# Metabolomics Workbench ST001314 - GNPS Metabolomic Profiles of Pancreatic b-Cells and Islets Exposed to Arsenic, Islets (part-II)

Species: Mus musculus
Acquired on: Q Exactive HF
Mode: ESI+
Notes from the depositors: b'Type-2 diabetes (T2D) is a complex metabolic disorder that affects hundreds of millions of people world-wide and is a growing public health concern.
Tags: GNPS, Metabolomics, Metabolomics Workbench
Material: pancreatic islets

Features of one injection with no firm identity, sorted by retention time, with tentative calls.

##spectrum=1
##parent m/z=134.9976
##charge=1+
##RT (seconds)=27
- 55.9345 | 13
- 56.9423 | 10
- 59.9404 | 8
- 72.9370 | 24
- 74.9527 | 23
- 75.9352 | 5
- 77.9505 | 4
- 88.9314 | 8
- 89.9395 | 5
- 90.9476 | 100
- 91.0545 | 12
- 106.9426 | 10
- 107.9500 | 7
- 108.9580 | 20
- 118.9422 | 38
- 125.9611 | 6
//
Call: Reads as inorganic or metal-containing ion. (p = 0.80)

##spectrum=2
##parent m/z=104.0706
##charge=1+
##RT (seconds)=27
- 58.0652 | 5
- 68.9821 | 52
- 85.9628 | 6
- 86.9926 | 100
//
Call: Tentative composition C4H10NO2+. Some main peaks are unassigned, so the spectrum may be mixed.

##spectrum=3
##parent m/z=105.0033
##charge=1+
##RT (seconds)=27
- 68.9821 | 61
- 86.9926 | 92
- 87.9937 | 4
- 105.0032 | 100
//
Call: Probably not a sample metabolite as such: magnesium adduct ion, MgCH5O4+. This scan alone may not settle the call. (p = 0.90)

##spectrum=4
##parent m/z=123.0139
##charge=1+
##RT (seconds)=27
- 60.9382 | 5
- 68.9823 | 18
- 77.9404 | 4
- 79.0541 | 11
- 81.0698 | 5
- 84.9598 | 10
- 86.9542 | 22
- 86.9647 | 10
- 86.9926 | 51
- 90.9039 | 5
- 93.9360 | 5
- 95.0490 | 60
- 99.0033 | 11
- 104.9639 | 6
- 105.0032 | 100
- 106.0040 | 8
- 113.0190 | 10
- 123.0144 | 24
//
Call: Mass differences fit H2O to 105.0032, 2 H2O to 86.9926, 3 H2O to 68.9823. Formula: undetermined. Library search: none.

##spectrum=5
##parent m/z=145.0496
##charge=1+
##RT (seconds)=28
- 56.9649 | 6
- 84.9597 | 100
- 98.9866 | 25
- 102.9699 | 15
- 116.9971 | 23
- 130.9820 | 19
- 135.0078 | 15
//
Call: Tentative composition C6H9O4+. Some main peaks are unassigned, so the spectrum may be mixed.

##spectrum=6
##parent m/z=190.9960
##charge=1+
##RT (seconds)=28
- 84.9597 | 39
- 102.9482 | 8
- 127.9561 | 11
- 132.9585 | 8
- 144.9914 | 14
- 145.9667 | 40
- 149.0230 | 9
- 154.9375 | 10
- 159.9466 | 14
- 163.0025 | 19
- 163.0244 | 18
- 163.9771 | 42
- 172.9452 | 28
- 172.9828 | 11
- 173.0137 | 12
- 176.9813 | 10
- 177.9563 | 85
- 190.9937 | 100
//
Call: Reads as inorganic or metal-containing ion. (p = 0.80)

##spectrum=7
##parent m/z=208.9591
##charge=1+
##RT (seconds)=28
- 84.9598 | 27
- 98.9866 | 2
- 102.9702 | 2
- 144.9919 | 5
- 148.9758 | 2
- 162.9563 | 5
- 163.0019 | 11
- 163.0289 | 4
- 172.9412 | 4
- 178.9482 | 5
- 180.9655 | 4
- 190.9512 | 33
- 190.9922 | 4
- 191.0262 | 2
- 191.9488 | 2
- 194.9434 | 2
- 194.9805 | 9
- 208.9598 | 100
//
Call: Reads as inorganic or metal-containing ion. (p = 0.80)

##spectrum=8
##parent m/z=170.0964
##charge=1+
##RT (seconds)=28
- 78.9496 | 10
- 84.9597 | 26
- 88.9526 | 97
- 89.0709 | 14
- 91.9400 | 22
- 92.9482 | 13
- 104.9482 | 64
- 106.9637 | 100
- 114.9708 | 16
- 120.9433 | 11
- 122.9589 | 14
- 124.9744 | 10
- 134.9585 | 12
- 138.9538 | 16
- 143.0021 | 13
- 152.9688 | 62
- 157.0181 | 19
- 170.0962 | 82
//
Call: Tentative composition C12H12N+. Some main peaks are unassigned, so the spectrum may be mixed.

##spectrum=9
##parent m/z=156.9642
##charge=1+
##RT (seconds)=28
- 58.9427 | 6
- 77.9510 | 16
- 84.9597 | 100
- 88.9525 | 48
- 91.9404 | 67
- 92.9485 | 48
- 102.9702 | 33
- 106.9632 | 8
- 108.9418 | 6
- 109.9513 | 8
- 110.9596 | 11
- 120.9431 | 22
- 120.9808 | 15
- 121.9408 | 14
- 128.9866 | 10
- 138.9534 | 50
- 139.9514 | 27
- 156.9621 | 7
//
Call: Reads as inorganic or metal-containing ion. (p = 0.80)

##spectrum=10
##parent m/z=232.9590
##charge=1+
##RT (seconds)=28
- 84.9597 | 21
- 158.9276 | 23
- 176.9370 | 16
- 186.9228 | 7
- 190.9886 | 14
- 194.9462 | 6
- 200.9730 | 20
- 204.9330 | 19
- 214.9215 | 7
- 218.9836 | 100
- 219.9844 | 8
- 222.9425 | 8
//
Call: Reads as inorganic or metal-containing ion. (p = 0.80)

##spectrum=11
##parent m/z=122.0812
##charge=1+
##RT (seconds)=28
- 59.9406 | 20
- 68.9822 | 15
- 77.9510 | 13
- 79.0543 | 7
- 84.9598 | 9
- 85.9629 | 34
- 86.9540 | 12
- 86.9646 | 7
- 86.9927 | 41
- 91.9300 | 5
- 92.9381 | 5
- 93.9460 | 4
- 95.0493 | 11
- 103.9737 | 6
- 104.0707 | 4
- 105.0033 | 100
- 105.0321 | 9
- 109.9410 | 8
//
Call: Tentative composition C4H12NO3+. Another ion of the same compound would help confirm this. Some main peaks are unassigned, so the spectrum may be mixed.

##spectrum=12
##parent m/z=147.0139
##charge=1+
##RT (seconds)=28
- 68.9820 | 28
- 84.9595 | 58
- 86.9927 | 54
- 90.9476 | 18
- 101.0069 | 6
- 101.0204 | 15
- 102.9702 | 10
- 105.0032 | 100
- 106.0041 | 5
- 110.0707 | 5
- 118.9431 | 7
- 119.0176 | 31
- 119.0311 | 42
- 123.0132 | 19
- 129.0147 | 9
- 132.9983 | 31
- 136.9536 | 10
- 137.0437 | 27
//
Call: Probably not a sample metabolite as such: magnesium adduct ion, MgC3H7O5+. (p = 0.55)

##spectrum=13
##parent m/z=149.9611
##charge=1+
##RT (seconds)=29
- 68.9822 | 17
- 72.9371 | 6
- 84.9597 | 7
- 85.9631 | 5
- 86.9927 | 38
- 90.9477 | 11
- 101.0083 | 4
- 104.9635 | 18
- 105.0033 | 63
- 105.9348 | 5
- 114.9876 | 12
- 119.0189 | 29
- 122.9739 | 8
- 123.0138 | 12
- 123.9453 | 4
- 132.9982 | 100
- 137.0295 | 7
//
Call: Reads as inorganic or metal-containing ion. (p = 0.80)

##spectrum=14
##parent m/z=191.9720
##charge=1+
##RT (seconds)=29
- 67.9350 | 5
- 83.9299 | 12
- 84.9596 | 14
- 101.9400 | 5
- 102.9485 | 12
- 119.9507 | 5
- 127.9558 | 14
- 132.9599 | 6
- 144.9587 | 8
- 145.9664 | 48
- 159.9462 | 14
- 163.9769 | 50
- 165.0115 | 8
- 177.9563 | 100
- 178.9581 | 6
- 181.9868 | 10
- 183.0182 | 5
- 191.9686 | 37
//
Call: Reads as inorganic or metal-containing ion. (p = 0.80)

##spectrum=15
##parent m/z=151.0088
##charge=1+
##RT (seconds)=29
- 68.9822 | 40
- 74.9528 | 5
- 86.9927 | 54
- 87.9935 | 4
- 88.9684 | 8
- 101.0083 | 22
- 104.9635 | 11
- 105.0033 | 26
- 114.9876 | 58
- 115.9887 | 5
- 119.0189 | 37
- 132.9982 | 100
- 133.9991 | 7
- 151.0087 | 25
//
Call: Probably not a sample metabolite as such: magnesium adduct ion, MgC2H7O6+. (p = 0.72)

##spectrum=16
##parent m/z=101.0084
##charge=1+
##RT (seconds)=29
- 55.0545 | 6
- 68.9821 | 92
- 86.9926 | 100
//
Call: Probably not a sample metabolite as such: magnesium adduct ion, MgC2H5O3+. (p = 0.76)

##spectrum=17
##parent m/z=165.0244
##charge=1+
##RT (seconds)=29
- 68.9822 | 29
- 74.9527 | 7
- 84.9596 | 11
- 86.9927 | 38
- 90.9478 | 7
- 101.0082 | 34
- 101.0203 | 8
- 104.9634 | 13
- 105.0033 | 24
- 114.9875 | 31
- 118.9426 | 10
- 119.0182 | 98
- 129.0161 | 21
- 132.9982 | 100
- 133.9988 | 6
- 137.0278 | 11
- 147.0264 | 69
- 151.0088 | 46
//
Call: Mass differences fit CH4O to 132.9982, CH2O2 to 119.0182, C2H4O2 to 105.0033, CH2O2 + H2O to 101.0082. Formula: undetermined. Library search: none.

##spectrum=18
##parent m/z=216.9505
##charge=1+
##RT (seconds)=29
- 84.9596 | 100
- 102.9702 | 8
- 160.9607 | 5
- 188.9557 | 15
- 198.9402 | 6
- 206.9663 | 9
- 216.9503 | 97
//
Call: Reads as inorganic or metal-containing ion. (p = 0.80)

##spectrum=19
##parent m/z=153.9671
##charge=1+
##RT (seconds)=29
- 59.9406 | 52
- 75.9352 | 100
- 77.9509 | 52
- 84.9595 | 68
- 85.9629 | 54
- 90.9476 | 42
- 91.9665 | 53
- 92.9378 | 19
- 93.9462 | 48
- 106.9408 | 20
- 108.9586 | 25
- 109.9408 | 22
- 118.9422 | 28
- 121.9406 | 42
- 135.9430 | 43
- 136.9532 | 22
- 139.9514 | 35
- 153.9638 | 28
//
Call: Reads as inorganic or metal-containing ion. (p = 0.80)

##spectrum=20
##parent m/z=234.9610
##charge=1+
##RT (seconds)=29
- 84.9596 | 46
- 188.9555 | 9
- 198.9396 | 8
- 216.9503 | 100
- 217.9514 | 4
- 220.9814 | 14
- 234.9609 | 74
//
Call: Reads as inorganic or metal-containing ion. (p = 0.80)

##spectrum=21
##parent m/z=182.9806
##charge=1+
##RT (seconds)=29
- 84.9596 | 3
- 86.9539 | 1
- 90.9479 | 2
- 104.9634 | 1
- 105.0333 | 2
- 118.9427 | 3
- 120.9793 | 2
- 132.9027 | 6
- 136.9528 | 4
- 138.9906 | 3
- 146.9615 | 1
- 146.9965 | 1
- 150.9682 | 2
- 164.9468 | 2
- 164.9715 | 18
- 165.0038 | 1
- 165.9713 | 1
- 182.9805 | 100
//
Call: Reads as inorganic or metal-containing ion. (p = 0.80)

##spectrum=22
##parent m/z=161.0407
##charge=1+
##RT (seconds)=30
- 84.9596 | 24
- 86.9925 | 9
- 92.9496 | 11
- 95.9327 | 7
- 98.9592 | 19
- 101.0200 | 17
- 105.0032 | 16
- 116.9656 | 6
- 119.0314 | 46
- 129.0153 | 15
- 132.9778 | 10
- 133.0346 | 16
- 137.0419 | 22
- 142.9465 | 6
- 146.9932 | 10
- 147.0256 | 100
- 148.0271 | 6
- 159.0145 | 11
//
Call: Mass differences fit CH4O to 129.0153, C2H4O2 to 101.0200. Formula: undetermined. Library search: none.

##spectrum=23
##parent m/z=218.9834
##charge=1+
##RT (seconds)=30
- 84.9597 | 2
- 116.9886 | 1
- 144.9835 | 1
- 154.9672 | 2
- 162.9925 | 2 C5H4N2NaOS+ (C2O2 lost)
- 172.9779 | 6
- 182.9620 | 2
- 190.9886 | 13 C6H4N2NaO2S+ (CO lost)
- 191.9906 | 2
- 200.9728 | 24
- 201.9738 | 3
- 218.9835 | 100 C7H4N2NaO3S+ precursor
//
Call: Tentative composition C7H4N2NaO3S+. This spectrum alone may not be enough to confirm it. (p = 0.69)

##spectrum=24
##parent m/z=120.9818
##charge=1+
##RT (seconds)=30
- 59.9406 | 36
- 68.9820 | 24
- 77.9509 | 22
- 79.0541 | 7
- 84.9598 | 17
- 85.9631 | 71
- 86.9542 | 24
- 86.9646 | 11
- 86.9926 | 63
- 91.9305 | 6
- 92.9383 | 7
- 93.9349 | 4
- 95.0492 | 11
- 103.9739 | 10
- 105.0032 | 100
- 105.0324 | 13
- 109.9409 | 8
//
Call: Reads as inorganic or metal-containing ion. (p = 0.80)

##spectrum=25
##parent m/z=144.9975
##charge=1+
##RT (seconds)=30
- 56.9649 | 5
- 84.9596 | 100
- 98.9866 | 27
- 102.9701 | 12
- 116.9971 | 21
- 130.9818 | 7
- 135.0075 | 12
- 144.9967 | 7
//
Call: Reads as inorganic or metal-containing ion. (p = 0.80)
